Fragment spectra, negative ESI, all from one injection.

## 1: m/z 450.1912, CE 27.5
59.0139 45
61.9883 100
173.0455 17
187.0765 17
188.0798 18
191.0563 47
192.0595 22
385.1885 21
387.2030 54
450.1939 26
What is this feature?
By mass alone: 59.0139 C2H3O2-.

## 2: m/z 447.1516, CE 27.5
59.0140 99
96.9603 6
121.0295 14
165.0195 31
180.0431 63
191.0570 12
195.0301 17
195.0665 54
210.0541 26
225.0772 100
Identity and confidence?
Assigned ions: 225.0772 C11H13O5-, 195.0665 C10H11O4-, 59.0140 C2H3O2-. Ion C19H27O12-, likely [M+CH3COO]- of C17H24O10; structure open. Confidence 0.87.
Chance of each structure for C17H24O10 [M+CH3COO]-: COc1cc(C(=O)CCO)cc(OC)c1OC1OC(CO)C(O)C(O)C1O (in silico): 16%; COc1cc(C2OC2CO)cc(OC)c1OC1OC(CO)C(O)C(O)C1O: 6%; something else: 78%

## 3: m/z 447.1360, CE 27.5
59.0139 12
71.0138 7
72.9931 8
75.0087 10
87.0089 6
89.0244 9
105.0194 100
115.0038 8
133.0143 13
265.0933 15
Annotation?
Formula candidates: C15H27O15- 0.74; C16H23N4O11- 0.22. Under C15H27O15-: fragment formulas: 265.0933 C10H17O8-, 133.0143 C4H5O5-, 105.0194 C3H5O4-, 59.0139 C2H3O2-.

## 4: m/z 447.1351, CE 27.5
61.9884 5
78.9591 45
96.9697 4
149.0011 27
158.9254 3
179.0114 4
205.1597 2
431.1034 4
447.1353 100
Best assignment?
Peaks explained: 431.1034 C18H25O8P2-, 205.1597 C14H21O-, 179.0114 C5H8O5P-, 149.0011 C4H6O4P-, 96.9697 H2O4P-, 78.9591 O3P-. Tentative composition C19H29O8P2-. Confidence 0.57.

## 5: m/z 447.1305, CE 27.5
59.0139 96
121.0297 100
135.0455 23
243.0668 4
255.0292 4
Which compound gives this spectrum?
By mass alone: 59.0139 C2H3O2-. Formula candidates: C22H23O10- 0.43.

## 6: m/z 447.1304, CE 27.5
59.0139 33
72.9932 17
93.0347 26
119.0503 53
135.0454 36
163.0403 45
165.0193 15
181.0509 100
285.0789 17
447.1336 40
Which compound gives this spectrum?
Neutral losses: C6H10O5 to 285.0789. Peaks explained: 181.0509 C9H9O4-, 119.0503 C8H7O-. Tentative composition C22H23O10-. Confidence 0.53.

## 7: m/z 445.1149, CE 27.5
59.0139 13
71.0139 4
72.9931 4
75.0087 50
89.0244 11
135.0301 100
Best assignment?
Formula candidates: C22H21O10- 0.52; C23H17N4O6- 0.11. The first would be C22H22O10 as [M-H]-. Under C22H21O10-: assigned ions: 135.0301 C4H7O5-, 89.0244 C3H5O3-, 75.0087 C2H3O3-, 72.9931 C2HO3-, 71.0139 C3H3O2-, 59.0139 C2H3O2-.

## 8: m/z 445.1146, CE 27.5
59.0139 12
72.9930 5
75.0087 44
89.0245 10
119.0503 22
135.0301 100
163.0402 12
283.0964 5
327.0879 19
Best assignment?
Formula candidates: C22H21O10- 0.62; C23H17N4O6- 0.21. The first would be C22H22O10 as [M-H]-. Under C22H21O10-: assigned ions: 135.0301 C4H7O5-, 75.0087 C2H3O3-.

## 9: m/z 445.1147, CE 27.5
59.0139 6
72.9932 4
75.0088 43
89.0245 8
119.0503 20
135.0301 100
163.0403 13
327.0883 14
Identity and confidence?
Formula candidates: C22H21O10- 0.79. The first would be C22H22O10 as [M-H]-. Under C22H21O10-: fragment formulas: 135.0301 C4H7O5-, 119.0503 C8H7O-, 75.0088 C2H3O3-.

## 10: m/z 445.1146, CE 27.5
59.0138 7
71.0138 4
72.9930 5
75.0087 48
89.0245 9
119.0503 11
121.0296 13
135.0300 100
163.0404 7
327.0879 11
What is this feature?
Formula candidates: C22H21O10- 0.79. The first would be C22H22O10 as [M-H]-. Under C22H21O10-: main product ions: 327.0879 C18H15O6-, 135.0300 C4H7O5-, 121.0296 C7H5O2-, 119.0503 C8H7O-, 89.0245 C3H5O3-, 75.0087 C2H3O3-.

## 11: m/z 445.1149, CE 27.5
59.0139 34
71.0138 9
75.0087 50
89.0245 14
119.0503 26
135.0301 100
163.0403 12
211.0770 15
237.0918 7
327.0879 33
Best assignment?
Formula candidates: C22H21O10- 0.53. The first would be C22H22O10 as [M-H]-. Under C22H21O10-: fragment formulas: 327.0879 C18H15O6-, 135.0301 C4H7O5-, 75.0087 C2H3O3-, 59.0139 C2H3O2-.

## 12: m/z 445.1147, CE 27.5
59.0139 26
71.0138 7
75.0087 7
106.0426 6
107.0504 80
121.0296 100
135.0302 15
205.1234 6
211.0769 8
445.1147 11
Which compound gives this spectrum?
Fragments: 135.0302 C4H7O5-, 121.0296 C7H5O2-, 107.0504 C7H7O-, 59.0139 C2H3O2-. Tentative composition C22H21O10-. Confidence 0.81.

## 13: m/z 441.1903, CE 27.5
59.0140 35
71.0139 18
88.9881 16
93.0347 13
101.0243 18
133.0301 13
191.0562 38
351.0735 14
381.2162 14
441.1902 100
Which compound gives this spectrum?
By mass alone: 101.0243 C4H5O3-, 71.0139 C3H3O2-, 59.0140 C2H3O2-. Formula candidates: C25H29O7- 0.14.

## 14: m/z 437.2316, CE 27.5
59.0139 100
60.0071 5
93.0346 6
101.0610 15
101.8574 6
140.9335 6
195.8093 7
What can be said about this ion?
By mass alone: 101.0610 C5H9O2-, 93.0346 C6H5O-, 59.0139 C2H3O2-. Formula candidates: C20H38O8P- 0.28; C27H33O5- 0.09.

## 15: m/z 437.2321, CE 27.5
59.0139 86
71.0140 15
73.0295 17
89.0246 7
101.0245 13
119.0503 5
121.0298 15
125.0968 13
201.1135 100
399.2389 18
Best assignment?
By mass alone: 73.0295 C3H5O2-, 71.0140 C3H3O2-, 59.0139 C2H3O2-. Formula candidates: C27H33O5- 0.47; C19H37N2O7S- 0.18.

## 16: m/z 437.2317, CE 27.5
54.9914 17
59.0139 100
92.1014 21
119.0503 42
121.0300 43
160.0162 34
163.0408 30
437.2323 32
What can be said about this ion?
By mass alone: 59.0139 C2H3O2-. Formula candidates: C27H33O5- 0.37; C20H38O8P- 0.11.

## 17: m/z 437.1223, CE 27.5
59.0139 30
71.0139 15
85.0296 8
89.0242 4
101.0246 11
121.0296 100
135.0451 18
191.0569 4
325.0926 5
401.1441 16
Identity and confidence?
By mass alone: 101.0246 C4H5O3-, 71.0139 C3H3O2-, 59.0139 C2H3O2-. Formula candidates: C24H21O8- 0.17.

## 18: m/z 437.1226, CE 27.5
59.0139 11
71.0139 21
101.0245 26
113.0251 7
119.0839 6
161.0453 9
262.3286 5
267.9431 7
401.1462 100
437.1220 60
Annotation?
Neutral losses: HCl to 401.1462. By mass alone: 101.0245 C4H5O3-, 71.0139 C3H3O2-, 59.0139 C2H3O2-.

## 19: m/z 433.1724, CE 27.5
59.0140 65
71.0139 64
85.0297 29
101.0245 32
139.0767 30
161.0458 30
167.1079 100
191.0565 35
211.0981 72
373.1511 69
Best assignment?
Neutral losses: C2H4O2 to 373.1511. Formula candidates: C20H25N4O7- 0.60; C19H29O11- 0.39. The first would be C20H26N4O7 as [M-H]-. Under C20H25N4O7-: fragment formulas: 373.1511 C18H21N4O5-, 211.0981 C11H15O4-, 191.0565 C7H11O6-, 167.1079 C10H15O2-, 71.0139 C3H3O2-, 59.0140 C2H3O2-.

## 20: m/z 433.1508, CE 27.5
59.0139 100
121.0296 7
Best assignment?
Main product ions: 121.0296 C7H5O2-, 59.0139 C2H3O2-. Tentative composition C22H25O9-. Confidence 0.81.
Chance of each structure for C21H24O7 [M+HCOO]-: 8-epidiosbulbin E acetate, CC(=O)OC1CC2C(=O)OC(c3ccoc3)CC2(C)C2CC3CC(C(=O)O3)C12: 30%; something else: 70%

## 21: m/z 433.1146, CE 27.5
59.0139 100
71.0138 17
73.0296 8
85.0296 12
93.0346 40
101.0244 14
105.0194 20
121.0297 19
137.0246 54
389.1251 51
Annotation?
Neutral losses: CO2 to 389.1251. Main product ions: 137.0246 C7H5O3-, 59.0139 C2H3O2-. Tentative composition C21H21O10-. Confidence 0.63.

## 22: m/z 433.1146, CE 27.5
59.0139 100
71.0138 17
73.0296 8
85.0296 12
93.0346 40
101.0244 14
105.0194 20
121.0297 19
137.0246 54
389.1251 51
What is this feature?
Neutral losses: CO2 to 389.1251. Assigned ions: 137.0246 C7H5O3-, 59.0139 C2H3O2-. Tentative composition C21H21O10-. Confidence 0.63.

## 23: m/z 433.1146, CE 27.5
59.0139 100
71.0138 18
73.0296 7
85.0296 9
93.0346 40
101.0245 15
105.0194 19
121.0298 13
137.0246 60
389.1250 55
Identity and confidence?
Neutral losses: CO2 to 389.1250. Peaks explained: 389.1250 C20H21O8-, 137.0246 C7H5O3-, 59.0139 C2H3O2-. Tentative composition C21H21O10-. Confidence 0.63.

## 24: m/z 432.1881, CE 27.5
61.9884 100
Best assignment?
Tentative composition C19H30NO10-. Confidence 0.78.

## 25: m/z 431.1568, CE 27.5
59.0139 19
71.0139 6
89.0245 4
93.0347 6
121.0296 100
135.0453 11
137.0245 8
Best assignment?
Tentative composition C19H27O11-. Confidence 0.70.

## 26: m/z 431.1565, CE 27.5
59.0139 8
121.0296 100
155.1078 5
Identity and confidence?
Fragments: 121.0296 C7H5O2-, 59.0139 C2H3O2-. Tentative composition C19H27O11-. Confidence 0.70.

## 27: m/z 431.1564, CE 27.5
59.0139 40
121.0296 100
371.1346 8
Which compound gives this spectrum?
Fragments: 371.1346 C17H23O9-, 121.0296 C7H5O2-, 59.0139 C2H3O2-. Tentative composition C19H27O11-. Confidence 0.70.

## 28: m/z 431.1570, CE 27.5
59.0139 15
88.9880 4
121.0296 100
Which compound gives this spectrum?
Fragment formulas: 121.0296 C7H5O2-, 59.0139 C2H3O2-. Tentative composition C19H27O11-. Confidence 0.70.

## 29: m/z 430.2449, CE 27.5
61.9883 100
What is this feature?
Tentative composition C21H36NO8-. Confidence 0.65.

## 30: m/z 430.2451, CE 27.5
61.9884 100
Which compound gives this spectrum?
Tentative composition C21H36NO8-. Confidence 0.65.

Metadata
Organism listed for the study: Prunus persica
MS platform: Q Exactive
Data set: Reference metabolome of Prunus persica, several tissues, redundant spectra removed
